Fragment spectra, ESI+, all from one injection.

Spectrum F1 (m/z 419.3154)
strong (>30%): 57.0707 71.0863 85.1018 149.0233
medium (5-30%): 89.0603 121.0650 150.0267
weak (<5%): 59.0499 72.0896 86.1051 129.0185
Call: Fragments with one fitting formula: 89.0603 C4H9O2+, 85.1018 C6H13+, 71.0863 C5H11+, 57.0707 C4H9+. No formula scored well. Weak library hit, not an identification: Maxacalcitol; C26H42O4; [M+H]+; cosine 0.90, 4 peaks. Retention time: 83.8 min.

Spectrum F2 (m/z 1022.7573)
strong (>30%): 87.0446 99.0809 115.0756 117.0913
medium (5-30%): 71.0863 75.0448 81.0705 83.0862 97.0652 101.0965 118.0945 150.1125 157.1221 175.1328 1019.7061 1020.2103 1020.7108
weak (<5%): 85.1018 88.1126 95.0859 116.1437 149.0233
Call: Fragments with one fitting formula: 150.1125 C6H16NO3+, 117.0913 C6H13O2+, 115.0756 C6H11O2+, 101.0965 C6H13O+, 99.0809 C6H11O+, 97.0652 C6H9O+, 87.0446 C4H7O2+, 83.0862 C6H11+, 81.0705 C6H9+, 75.0448 C3H7O2+, 71.0863 C5H11+. No formula scored well. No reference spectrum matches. Retention time: 83.9 min.

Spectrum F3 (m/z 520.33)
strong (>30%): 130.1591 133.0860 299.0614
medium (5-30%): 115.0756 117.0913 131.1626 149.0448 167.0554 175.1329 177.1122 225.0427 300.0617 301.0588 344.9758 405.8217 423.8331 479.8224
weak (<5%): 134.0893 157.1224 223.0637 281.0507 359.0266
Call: Reads as siloxane background ion. This scan alone may not settle the call. Estimated probability 0.93. Retention time: 83.9 min.

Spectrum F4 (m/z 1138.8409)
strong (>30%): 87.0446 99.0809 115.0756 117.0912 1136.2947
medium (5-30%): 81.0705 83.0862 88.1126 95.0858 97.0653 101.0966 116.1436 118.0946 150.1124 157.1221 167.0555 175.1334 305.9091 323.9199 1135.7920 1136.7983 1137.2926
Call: Fragments with one fitting formula: 117.0912 C6H13O2+, 116.1436 C7H18N+, 115.0756 C6H11O2+, 101.0966 C6H13O+, 99.0809 C6H11O+, 97.0653 C6H9O+, 95.0858 C7H11+, 88.1126 C5H14N+, 87.0446 C4H7O2+, 83.0862 C6H11+, 81.0705 C6H9+. No formula scored well. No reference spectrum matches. Retention time: 83.9 min.

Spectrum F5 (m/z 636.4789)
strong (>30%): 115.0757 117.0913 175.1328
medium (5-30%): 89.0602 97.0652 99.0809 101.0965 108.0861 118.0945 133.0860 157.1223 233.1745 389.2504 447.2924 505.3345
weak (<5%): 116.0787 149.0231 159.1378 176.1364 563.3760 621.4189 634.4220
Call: Fragments with one fitting formula: 117.0913 C6H13O2+, 115.0757 C6H11O2+, 101.0965 C6H13O+, 99.0809 C6H11O+, 97.0652 C6H9O+, 89.0602 C4H9O2+. No formula scored well. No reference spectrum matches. Retention time: 83.9 min.

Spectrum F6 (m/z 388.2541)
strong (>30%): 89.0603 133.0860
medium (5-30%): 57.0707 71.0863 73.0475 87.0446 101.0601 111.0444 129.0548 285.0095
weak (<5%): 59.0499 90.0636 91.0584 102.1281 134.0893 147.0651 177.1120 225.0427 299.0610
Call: Fragments with one fitting formula: 111.0444 C6H7O2+, 101.0601 C5H9O2+, 89.0603 C4H9O2+, 87.0446 C4H7O2+, 71.0863 C5H11+, 57.0707 C4H9+. Possible markers: 89.0603 (polyethylene glycol unit). No formula scored well. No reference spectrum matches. Retention time: 83.9 min.

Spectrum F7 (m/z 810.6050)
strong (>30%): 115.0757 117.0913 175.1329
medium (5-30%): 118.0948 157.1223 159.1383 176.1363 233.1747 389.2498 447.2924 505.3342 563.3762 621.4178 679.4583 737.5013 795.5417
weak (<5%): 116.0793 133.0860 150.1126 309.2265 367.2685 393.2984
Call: Fragments with one fitting formula: 117.0913 C6H13O2+, 115.0757 C6H11O2+. No formula scored well. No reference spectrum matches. Retention time: 83.8 min.

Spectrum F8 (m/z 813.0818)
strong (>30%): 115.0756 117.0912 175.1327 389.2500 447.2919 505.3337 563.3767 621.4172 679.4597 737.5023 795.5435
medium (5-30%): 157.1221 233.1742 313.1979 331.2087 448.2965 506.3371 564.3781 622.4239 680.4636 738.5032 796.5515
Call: Fragments with one fitting formula: 117.0912 C6H13O2+, 115.0756 C6H11O2+. No formula scored well. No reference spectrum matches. Retention time: 83.8 min.

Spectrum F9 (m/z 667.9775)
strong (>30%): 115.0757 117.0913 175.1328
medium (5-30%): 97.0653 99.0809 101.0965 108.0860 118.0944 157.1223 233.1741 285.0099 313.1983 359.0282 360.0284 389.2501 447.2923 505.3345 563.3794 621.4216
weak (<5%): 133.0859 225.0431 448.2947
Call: Fragments with one fitting formula: 117.0913 C6H13O2+, 115.0757 C6H11O2+, 101.0965 C6H13O+, 99.0809 C6H11O+, 97.0653 C6H9O+. No formula scored well. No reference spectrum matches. Retention time: 83.8 min.

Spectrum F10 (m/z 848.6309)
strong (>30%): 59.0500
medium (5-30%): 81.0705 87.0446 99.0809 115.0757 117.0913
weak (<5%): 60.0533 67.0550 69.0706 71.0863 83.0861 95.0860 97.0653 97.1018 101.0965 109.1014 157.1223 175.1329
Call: Fragments with one fitting formula: 117.0913 C6H13O2+, 115.0757 C6H11O2+, 99.0809 C6H11O+, 87.0446 C4H7O2+, 81.0705 C6H9+, 59.0500 C3H7O+. No formula scored well. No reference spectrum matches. Retention time: 83.8 min.

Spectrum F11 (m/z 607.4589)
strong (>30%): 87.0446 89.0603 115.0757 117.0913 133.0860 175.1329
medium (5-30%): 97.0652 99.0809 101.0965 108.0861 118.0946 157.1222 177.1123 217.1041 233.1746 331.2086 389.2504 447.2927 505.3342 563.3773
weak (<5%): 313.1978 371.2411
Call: Fragments with one fitting formula: 117.0913 C6H13O2+, 115.0757 C6H11O2+, 101.0965 C6H13O+, 99.0809 C6H11O+, 97.0652 C6H9O+, 89.0603 C4H9O2+, 87.0446 C4H7O2+. Possible markers: 89.0603 (polyethylene glycol unit). No formula scored well. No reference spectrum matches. Retention time: 83.8 min.

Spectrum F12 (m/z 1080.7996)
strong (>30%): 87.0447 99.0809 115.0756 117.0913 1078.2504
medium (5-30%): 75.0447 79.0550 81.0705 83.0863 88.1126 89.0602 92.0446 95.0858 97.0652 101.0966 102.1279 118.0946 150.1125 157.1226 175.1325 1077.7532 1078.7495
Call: Fragments with one fitting formula: 150.1125 C6H16NO3+, 117.0913 C6H13O2+, 115.0756 C6H11O2+, 102.1279 C6H16N+, 101.0966 C6H13O+, 99.0809 C6H11O+, 97.0652 C6H9O+, 95.0858 C7H11+, 89.0602 C4H9O2+, 88.1126 C5H14N+, 87.0447 C4H7O2+, 83.0863 C6H11+, 81.0705 C6H9+, 79.0550 C6H7+, 75.0447 C3H7O2+. No formula scored well. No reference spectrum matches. Retention time: 83.9 min.

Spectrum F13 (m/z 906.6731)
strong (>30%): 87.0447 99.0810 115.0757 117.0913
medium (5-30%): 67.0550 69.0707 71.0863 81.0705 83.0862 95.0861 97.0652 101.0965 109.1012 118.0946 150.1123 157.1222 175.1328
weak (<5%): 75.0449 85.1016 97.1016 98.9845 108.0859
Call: Fragments with one fitting formula: 117.0913 C6H13O2+, 115.0757 C6H11O2+, 109.1012 C8H13+, 101.0965 C6H13O+, 99.0810 C6H11O+, 97.0652 C6H9O+, 95.0861 C7H11+, 87.0447 C4H7O2+, 83.0862 C6H11+, 81.0705 C6H9+, 71.0863 C5H11+, 69.0707 C5H9+, 67.0550 C5H7+. No formula scored well. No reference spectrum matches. Retention time: 83.8 min.

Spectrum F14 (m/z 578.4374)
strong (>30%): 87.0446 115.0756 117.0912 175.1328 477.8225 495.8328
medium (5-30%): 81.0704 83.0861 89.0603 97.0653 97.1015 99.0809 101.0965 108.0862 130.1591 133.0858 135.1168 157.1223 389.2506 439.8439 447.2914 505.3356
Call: Fragments with one fitting formula: 135.1168 C10H15+, 130.1591 C8H20N+, 117.0912 C6H13O2+, 115.0756 C6H11O2+, 101.0965 C6H13O+, 99.0809 C6H11O+, 97.1015 C7H13+, 97.0653 C6H9O+, 89.0603 C4H9O2+, 87.0446 C4H7O2+, 83.0861 C6H11+, 81.0704 C6H9+. Possible markers: 89.0603 (polyethylene glycol unit). No formula scored well. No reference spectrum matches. Retention time: 83.7 min.

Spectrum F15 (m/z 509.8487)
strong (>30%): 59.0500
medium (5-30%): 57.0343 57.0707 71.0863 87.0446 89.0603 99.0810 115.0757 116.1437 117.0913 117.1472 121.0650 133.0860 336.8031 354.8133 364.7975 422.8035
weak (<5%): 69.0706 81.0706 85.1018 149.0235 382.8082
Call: Reads as inorganic or metal-containing ion. This scan alone may not settle the call. Estimated probability 0.67. Retention time: 83.9 min.

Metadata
Organism or sample type: Theonella swinhoei
Mass spectrometer: Q Exactive
Preparation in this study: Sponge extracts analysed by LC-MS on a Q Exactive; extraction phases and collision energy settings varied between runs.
Dataset: Theonella swinhoei (white chemotype)
MassIVE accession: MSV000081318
